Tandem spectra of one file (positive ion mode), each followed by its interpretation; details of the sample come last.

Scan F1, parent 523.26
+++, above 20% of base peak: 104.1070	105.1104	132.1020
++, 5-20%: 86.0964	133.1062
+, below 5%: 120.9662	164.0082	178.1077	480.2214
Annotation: Low-mass fragments fit 132.1020 C6H14NO2+, 104.1070 C5H14NO+, 86.0964 C5H12N+. It comes off at 9.7 min.

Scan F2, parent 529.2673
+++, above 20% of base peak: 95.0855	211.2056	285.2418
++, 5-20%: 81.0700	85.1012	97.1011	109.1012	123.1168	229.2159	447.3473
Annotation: Low-mass fragments fit 123.1168 C9H15+, 109.1012 C8H13+, 97.1011 C7H13+, 95.0855 C7H11+, 85.1012 C6H13+, 81.0700 C6H9+. It comes off at 9.7 min.

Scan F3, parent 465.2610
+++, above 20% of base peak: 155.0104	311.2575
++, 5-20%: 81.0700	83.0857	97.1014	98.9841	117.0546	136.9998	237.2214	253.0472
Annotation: Low-mass fragments fit 117.0546 C5H9O3+, 97.1014 C7H13+, 83.0857 C6H11+, 81.0700 C6H9+. It comes off at 9.8 min.

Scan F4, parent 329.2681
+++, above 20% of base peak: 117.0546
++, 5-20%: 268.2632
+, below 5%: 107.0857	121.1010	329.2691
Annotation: Low-mass fragments fit 117.0546 C5H9O3+. It comes off at 9.8 min.

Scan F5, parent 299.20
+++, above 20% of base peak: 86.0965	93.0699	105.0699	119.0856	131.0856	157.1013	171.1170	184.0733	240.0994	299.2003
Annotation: Low-mass fragments fit 171.1170 C13H15+, 131.0856 C10H11+, 119.0856 C9H11+, 105.0699 C8H9+, 93.0699 C7H9+, 86.0965 C5H12N+. It comes off at 9.9 min.

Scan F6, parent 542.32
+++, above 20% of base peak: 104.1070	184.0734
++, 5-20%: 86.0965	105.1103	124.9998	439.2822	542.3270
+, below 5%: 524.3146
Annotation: Low-mass fragments fit 104.1070 C5H14NO+, 86.0965 C5H12N+. It comes off at 9.9 min.

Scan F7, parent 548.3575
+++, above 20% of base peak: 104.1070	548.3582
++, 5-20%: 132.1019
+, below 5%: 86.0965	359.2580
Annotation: Low-mass fragments fit 132.1019 C6H14NO2+, 104.1070 C5H14NO+. It comes off at 10.0 min.

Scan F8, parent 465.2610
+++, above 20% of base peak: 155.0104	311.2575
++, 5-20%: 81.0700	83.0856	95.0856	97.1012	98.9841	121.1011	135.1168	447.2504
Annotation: Low-mass fragments fit 135.1168 C10H15+, 121.1011 C9H13+, 97.1012 C7H13+, 95.0856 C7H11+, 83.0856 C6H11+, 81.0700 C6H9+. It comes off at 10.1 min.

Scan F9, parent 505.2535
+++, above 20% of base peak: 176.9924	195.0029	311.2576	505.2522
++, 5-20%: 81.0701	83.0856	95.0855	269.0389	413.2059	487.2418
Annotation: Low-mass fragments fit 95.0855 C7H11+, 83.0856 C6H11+, 81.0701 C6H9+. It comes off at 10.1 min.

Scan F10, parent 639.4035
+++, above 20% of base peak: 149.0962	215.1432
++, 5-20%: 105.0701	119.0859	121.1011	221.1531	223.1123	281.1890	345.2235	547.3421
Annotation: Low-mass fragments fit 149.0962 C10H13O+, 121.1011 C9H13+, 119.0859 C9H11+, 105.0701 C8H9+. It comes off at 10.2 min.

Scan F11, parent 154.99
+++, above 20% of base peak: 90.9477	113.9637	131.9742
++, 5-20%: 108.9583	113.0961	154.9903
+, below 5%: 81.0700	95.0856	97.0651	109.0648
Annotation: Probably not a sample metabolite as such: iron adduct ion, FeC4H7N2O+. It comes off at 10.2 min.

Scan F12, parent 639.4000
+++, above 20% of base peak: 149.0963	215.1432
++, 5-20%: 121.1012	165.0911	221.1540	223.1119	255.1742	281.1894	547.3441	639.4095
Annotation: Low-mass fragments fit 149.0963 C10H13O+, 121.1012 C9H13+. It comes off at 10.3 min.

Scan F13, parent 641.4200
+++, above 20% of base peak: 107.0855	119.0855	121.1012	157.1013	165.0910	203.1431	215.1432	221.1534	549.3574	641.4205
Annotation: Low-mass fragments fit 121.1012 C9H13+, 119.0855 C9H11+, 107.0855 C8H11+. It comes off at 10.3 min.

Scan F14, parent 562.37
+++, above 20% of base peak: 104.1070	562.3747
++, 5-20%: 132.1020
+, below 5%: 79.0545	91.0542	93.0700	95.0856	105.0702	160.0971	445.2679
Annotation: Low-mass fragments fit 160.0971 C7H14NO3+, 132.1020 C6H14NO2+, 105.0702 C8H9+, 104.1070 C5H14NO+, 93.0700 C7H9+, 91.0542 C7H7+. It comes off at 10.4 min.

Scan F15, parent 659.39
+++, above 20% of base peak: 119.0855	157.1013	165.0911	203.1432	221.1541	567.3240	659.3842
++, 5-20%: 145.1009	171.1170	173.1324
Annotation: Low-mass fragments fit 173.1324 C13H17+, 171.1170 C13H15+, 119.0855 C9H11+. It comes off at 10.4 min.

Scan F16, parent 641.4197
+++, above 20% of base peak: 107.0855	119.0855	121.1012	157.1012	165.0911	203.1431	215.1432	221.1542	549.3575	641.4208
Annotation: Low-mass fragments fit 121.1012 C9H13+, 119.0855 C9H11+, 107.0855 C8H11+. It comes off at 10.4 min.

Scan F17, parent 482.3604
+++, above 20% of base peak: 104.1070
++, 5-20%: 86.0965	124.9998	184.0734	482.3614
+, below 5%: 112.0507
Annotation: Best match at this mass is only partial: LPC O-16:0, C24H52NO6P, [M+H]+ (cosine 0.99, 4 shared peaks). Low-mass fragments fit 104.1070 C5H14NO+, 86.0965 C5H12N+. It comes off at 10.5 min.

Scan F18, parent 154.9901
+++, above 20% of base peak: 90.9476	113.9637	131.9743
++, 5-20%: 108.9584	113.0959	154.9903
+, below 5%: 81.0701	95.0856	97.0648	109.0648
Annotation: Probably not a sample metabolite as such: iron adduct ion, FeC4H7N2O+. It comes off at 10.5 min.

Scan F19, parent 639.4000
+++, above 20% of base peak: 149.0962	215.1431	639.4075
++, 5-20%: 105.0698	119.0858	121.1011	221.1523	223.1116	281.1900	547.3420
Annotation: Low-mass fragments fit 149.0962 C10H13O+, 121.1011 C9H13+, 119.0858 C9H11+, 105.0698 C8H9+. It comes off at 10.5 min.

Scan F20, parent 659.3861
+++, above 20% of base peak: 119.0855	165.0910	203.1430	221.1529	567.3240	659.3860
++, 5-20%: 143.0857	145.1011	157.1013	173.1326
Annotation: Low-mass fragments fit 173.1326 C13H17+, 143.0857 C11H11+, 119.0855 C9H11+. It comes off at 10.6 min.

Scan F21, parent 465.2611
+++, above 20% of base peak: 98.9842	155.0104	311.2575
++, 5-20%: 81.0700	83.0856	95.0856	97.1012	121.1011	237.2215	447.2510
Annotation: Low-mass fragments fit 121.1011 C9H13+, 97.1012 C7H13+, 95.0856 C7H11+, 83.0856 C6H11+, 81.0700 C6H9+. It comes off at 10.6 min.

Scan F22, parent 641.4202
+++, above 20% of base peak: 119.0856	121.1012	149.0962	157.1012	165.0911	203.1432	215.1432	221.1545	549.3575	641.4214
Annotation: Low-mass fragments fit 149.0962 C10H13O+, 121.1012 C9H13+, 119.0856 C9H11+. It comes off at 10.6 min.

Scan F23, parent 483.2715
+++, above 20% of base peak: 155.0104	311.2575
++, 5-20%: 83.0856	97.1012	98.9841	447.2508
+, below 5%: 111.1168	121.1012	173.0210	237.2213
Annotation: Low-mass fragments fit 97.1012 C7H13+, 83.0856 C6H11+. It comes off at 10.7 min.

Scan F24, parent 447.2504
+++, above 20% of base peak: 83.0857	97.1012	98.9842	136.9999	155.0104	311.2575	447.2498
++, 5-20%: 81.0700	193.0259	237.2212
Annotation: Low-mass fragments fit 97.1012 C7H13+, 83.0857 C6H11+, 81.0700 C6H9+. It comes off at 10.7 min.

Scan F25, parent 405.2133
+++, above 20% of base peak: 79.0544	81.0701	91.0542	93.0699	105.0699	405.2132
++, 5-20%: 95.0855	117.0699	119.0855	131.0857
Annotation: Low-mass fragments fit 131.0857 C10H11+, 119.0855 C9H11+, 117.0699 C9H9+, 105.0699 C8H9+, 95.0855 C7H11+, 93.0699 C7H9+, 91.0542 C7H7+, 81.0701 C6H9+, 79.0544 C6H7+. It comes off at 10.7 min.

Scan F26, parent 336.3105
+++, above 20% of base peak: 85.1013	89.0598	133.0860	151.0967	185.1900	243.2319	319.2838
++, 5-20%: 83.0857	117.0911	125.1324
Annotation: Low-mass fragments fit 151.0967 C6H15O4+, 125.1324 C9H17+, 117.0911 C6H13O2+, 89.0598 C4H9O2+, 85.1013 C6H13+, 83.0857 C6H11+. It comes off at 10.7 min.

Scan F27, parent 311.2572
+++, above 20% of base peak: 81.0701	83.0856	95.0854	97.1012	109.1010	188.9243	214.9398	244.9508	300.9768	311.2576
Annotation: Low-mass fragments fit 109.1010 C8H13+, 97.1012 C7H13+, 95.0854 C7H11+, 83.0856 C6H11+, 81.0701 C6H9+. It comes off at 10.7 min.

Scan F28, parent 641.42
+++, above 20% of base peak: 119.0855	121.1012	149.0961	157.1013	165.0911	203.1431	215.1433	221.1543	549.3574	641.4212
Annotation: Low-mass fragments fit 149.0961 C10H13O+, 121.1012 C9H13+, 119.0855 C9H11+. It comes off at 10.7 min.

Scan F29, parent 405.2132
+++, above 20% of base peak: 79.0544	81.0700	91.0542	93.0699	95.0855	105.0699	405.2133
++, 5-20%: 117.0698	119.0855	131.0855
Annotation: Low-mass fragments fit 131.0855 C10H11+, 119.0855 C9H11+, 117.0698 C9H9+, 105.0699 C8H9+, 95.0855 C7H11+, 93.0699 C7H9+, 91.0542 C7H7+, 81.0700 C6H9+, 79.0544 C6H7+. It comes off at 10.8 min.

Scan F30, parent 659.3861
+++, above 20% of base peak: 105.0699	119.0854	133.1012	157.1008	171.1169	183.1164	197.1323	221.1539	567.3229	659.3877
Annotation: Low-mass fragments fit 171.1169 C13H15+, 119.0854 C9H11+, 105.0699 C8H9+. It comes off at 10.8 min.

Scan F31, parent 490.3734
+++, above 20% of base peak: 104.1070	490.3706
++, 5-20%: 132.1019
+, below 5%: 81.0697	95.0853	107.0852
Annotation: Low-mass fragments fit 132.1019 C6H14NO2+, 104.1070 C5H14NO+. It comes off at 10.8 min.

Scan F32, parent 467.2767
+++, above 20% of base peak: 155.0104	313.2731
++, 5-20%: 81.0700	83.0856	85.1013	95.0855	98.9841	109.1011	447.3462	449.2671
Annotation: Low-mass fragments fit 109.1011 C8H13+, 95.0855 C7H11+, 85.1013 C6H13+, 83.0856 C6H11+, 81.0700 C6H9+. It comes off at 10.8 min.

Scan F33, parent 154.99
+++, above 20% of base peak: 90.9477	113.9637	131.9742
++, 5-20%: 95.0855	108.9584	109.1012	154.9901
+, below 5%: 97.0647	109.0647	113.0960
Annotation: Probably not a sample metabolite as such: iron adduct ion, FeC4H7N2O+. It comes off at 10.8 min.

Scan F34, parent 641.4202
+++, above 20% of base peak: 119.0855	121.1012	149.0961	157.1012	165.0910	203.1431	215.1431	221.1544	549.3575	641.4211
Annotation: Low-mass fragments fit 149.0961 C10H13O+, 121.1012 C9H13+, 119.0855 C9H11+. It comes off at 10.9 min.

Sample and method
Source given for the study: environmental samples
MS platform: Q Exactive
Latitude and longitude as deposited: 34.85 N, 121.41 W
Extract: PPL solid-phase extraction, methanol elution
Material: seawater dissolved organic matter
Method: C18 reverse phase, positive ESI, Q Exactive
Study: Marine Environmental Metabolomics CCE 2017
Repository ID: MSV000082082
